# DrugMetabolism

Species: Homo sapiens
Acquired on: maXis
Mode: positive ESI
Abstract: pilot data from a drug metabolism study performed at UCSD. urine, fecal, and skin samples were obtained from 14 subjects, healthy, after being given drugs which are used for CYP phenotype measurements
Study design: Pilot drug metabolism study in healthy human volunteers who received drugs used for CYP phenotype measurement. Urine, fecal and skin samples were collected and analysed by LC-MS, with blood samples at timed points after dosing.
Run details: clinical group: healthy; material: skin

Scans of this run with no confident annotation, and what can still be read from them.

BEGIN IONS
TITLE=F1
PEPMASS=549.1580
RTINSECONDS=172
181.0473 61
233.0786 73
265.1394 103
305.1310 40
307.1514 129
309.1664 51
337.1037 404 C18H18NaO5+
338.1067 73
525.8126 54
549.1594 999 C24H30NaO13+ precursor
END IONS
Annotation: Ion formula probably C24H30NaO13+. This ion alone may not settle the call.

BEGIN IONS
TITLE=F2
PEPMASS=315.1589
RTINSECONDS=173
149.0564 999
199.0751 168 C13H11O2+
211.0727 187 C14H11O2+
223.0740 267
237.0917 257 C16H13O2+ (loss of C3H10O2)
251.1073 177 C17H15O2+ (loss of C2H8O2)
261.1279 145 C19H17O+ (loss of 3 H2O)
279.1378 614 C19H19O2+ (loss of 2 H2O)
280.1418 187
297.1482 403 C19H21O3+ (loss of H2O)
END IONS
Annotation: Composition C19H23O4+; not identified further.

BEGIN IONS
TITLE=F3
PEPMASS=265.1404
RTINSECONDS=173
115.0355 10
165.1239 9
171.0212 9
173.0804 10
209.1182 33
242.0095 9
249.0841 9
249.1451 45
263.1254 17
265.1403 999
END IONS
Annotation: Composition C15H21O4+; not identified further. A better scan would help confirm this.

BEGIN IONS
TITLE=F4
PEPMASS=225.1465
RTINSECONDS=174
130.0067 31
137.0923 101
149.0930 39
161.1262 28
185.1534 33
197.0818 30
207.1359 323 C13H19O2+ (loss of H2O)
208.1377 53
209.1489 68
225.1463 999 C13H21O3+ precursor
END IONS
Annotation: Likely formula C13H20O3 ([M+H]+, ion C13H21O3+). A better scan would help confirm this.

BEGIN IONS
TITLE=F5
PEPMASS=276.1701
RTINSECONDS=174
95.0557 33
138.1231 31
150.1250 61
230.1676 34
232.1806 999 C14H22N3+ (loss of CO2)
233.1834 183
267.0867 31
276.1709 316 C15H22N3O2+ precursor
END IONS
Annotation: Composition C15H22N3O2+; not identified further. A better scan would help confirm this.
Structure candidates for C15H21N3O2 [M+H]+, most likely first: CCCCCc1cccn1C(Cc1cnc[nH]1)C(=O)O (in silico) 0.10 | other 0.90

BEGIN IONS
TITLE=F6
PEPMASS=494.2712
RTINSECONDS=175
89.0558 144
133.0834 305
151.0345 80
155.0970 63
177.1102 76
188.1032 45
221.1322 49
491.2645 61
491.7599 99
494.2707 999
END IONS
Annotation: Ion formula probably C26H40NO8+. This ion alone may not settle the call.

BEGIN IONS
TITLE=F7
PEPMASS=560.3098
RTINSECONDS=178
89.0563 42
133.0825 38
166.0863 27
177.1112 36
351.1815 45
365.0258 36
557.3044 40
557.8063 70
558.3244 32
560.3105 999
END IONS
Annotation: Ion formula probably C27H46NO11+. A better scan would help confirm this.

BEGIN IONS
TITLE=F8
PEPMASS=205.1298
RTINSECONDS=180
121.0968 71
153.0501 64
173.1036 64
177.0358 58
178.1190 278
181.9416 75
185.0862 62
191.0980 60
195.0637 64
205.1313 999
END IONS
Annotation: Composition C10H18N2NaO+; not identified further. A better scan would help confirm this.

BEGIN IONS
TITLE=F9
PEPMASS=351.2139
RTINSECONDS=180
183.0895 29
229.0919 35
235.0938 287 C13H15O4+
262.1118 26
265.1446 25 C15H21O4+ (loss of C5H10O)
277.1032 30
293.1378 133 C16H21O5+ (loss of C4H10)
333.2033 42 C20H29O4+ (loss of H2O)
349.1973 182
351.2143 999 C20H31O5+ precursor
END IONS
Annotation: Ion formula probably C20H31O5+. A better scan would help confirm this.

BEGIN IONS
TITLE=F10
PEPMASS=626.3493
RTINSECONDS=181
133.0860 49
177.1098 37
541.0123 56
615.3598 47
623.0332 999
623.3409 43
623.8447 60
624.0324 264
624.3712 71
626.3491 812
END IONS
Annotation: Ion formula probably C32H52NO11+. A better scan would help confirm this. Much of the strong signal is not assigned to this ion.

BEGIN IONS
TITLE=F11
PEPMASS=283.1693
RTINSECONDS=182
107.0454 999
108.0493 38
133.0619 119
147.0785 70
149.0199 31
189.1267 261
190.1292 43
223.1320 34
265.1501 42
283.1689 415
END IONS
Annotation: Ion formula probably C19H23O2+. A better scan would help confirm this. Much of the strong signal is not assigned to this ion.

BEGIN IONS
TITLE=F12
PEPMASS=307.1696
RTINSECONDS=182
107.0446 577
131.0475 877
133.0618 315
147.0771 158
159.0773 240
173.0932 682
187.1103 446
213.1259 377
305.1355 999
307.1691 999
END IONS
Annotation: Composition C21H23O2+; not identified further. A better scan would help confirm this. Much of the strong signal is not assigned to this ion.

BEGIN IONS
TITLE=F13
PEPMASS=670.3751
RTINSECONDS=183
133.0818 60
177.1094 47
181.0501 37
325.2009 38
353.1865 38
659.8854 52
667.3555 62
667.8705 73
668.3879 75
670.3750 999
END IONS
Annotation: Not annotated.

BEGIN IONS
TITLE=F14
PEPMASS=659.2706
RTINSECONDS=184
133.0874 49
181.0477 999 C9H9O4+
182.0514 144
188.1023 69
199.0585 134 C9H11O5+
281.1532 89 C19H21O2+
325.1003 63
343.1015 273 C15H19O9+
344.1024 82
656.3563 43
END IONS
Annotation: Likely formula C34H42O13 ([M+H]+, ion C34H43O13+).
Structure candidates for C34H42O13 [M+H]+, most likely first: COc1cc(C(=O)OCC2OC(OC(CCc3ccc(O)cc3)CC(O)CCc3ccc(O)cc3)C(O)C(O)C2O)cc(OC)c1O (in silico) 0.17 | other 0.83

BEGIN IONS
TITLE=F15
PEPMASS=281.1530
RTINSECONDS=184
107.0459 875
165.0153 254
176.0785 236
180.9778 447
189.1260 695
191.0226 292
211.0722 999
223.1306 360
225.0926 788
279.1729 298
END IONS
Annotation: Ion formula probably C19H21O2+. A better scan would help confirm this.

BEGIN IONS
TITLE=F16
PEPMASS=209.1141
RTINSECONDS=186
99.0391 66
105.0290 450 C5H6NaO+
109.0979 99
121.0964 80
149.0570 999 C7H10NaO2+ (loss of C3H8O)
149.1312 64
151.1105 61 C10H15O+ (loss of H3NaO2)
153.0858 162
191.1414 138
209.1129 880 C10H18NaO3+ precursor
END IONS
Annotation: Ion formula probably C10H18NaO3+. A better scan would help confirm this.

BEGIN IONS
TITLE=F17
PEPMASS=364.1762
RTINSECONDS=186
169.0463 68
196.1322 45 C11H18NO2+
217.0756 67
218.0789 57 C12H12NO3+
230.0786 114 C13H12NO3+
286.1407 110 C17H20NO3+ (loss of C2H6O3)
307.1475 123
332.1495 999 C18H22NO5+ (loss of CH4O)
333.1486 107
364.1720 140 C19H26NO6+ precursor
END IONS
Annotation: Ion formula probably C19H26NO6+.

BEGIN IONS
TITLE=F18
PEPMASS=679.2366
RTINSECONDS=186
209.1140 84 C10H18NaO3+
337.1054 445
338.1078 85
349.1642 159
351.1833 88
365.1372 648
365.1886 142
366.1361 117
367.2059 181
679.2368 999 C34H40NaO13+ precursor
END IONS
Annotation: Ion formula probably C34H40NaO13+. This ion alone may not settle the call.

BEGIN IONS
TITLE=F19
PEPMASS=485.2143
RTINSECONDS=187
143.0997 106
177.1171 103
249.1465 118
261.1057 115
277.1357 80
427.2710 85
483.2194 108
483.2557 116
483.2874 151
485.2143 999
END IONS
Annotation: Composition C25H34NaO8+; not identified further. This ion alone may not settle the call.

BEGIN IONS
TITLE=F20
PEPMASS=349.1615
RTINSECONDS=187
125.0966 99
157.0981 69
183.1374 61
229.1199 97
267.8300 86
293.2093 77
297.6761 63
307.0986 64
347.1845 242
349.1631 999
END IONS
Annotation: Ion formula probably C19H25O6+. This spectrum alone may not be enough to confirm it.

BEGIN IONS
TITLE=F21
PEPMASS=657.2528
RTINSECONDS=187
169.0892 50
181.0480 999 C9H9O4+
182.0514 143
199.0631 85
325.0853 67 C22H13O3+
337.1045 68 C20H17O5+
343.1047 244
344.1036 56
469.1082 53 C24H21O10+
655.2987 50
END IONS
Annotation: Ion formula probably C34H41O13+. A better scan would help confirm this.

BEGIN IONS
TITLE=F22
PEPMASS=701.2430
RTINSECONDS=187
81.0280 72
181.0485 999 C9H9O4+
182.0501 121
199.0567 85
325.0932 54 C15H17O8+
343.1037 299 C15H19O9+
344.1075 88
363.1808 57 C20H27O6+
384.2046 40
391.2118 50 C22H31O6+
END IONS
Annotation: Likely formula C35H40O15 ([M+H]+, ion C35H41O15+).
Structure candidates for C35H40O15 [M+H]+, most likely first: COc1cc(C2OCC3C(c4ccc(OC5OC(COC(=O)c6cc(OC)c(O)c(OC)c6)C(O)C(O)C5O)c(OC)c4)OCC23)ccc1O (in silico) 0.19 | other 0.81

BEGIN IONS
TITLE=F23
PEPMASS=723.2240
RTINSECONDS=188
83.0449 141 C3H8NaO+
131.0806 124
157.0969 116
265.1367 103
352.2157 114
383.2161 98
393.2407 96
395.2223 94
407.2007 133
723.2242 999 C35H40NaO15+ precursor
END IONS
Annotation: Likely formula C35H40O15 ([M+Na]+, ion C35H40NaO15+). This ion alone may not settle the call.

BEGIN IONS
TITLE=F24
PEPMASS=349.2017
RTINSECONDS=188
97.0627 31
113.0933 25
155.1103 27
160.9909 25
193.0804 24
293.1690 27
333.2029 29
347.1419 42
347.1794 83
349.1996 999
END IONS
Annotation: Composition C20H29O5+; not identified further. A better scan would help confirm this.

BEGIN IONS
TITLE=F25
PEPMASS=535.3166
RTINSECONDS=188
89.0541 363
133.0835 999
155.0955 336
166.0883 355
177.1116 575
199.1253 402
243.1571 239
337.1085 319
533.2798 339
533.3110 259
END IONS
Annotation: No confident match or formula.

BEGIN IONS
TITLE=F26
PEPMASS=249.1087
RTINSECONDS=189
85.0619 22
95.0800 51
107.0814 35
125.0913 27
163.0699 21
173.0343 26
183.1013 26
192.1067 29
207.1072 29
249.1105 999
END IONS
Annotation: Composition C12H18NaO4+; not identified further. This ion alone may not settle the call.

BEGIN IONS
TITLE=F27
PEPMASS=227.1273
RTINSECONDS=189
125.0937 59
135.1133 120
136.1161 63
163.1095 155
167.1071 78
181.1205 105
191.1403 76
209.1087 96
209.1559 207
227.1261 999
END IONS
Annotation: Ion formula probably C12H19O4+.

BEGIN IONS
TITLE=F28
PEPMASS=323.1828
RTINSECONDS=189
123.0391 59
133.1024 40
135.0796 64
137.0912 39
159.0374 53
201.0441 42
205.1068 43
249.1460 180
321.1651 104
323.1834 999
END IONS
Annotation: Ion formula probably C18H27O5+. This spectrum alone may not be enough to confirm it.

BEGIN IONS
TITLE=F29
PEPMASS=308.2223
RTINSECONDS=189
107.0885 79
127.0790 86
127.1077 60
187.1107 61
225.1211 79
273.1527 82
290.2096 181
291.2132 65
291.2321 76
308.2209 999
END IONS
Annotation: Ion formula probably C18H30NO3+.

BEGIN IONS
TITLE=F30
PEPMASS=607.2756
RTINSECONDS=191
103.0347 315
127.0373 246 C6H7O3+
145.0469 999
163.0574 732
247.0819 654 C10H15O7+
307.1014 338 C12H19O9+
307.1703 269 C21H23O2+
349.1790 498 C23H25O3+
373.1791 276
391.1931 415 C18H31O9+
END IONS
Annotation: Likely formula C31H42O12 ([M+H]+, ion C31H43O12+).

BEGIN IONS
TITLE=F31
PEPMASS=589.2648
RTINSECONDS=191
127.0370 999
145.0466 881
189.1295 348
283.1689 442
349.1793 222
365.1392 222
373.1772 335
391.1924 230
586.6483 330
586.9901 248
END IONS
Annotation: Composition C31H41O11+; not identified further. This ion alone may not settle the call. Much of the strong signal is not assigned to this ion.

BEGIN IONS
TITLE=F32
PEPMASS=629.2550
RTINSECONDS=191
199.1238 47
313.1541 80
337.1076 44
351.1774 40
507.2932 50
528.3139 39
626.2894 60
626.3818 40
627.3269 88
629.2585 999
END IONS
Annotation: Ion formula probably C33H41O12+. A better scan would help confirm this.

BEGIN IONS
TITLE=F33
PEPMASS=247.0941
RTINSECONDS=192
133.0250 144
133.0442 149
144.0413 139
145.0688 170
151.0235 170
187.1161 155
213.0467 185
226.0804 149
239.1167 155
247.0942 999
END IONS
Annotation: Ion formula probably C12H16NaO4+. A better scan would help confirm this.

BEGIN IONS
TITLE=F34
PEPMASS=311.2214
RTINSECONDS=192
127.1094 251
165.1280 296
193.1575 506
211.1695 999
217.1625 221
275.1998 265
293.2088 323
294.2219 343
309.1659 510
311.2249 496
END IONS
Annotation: Ion formula probably C18H31O4+.
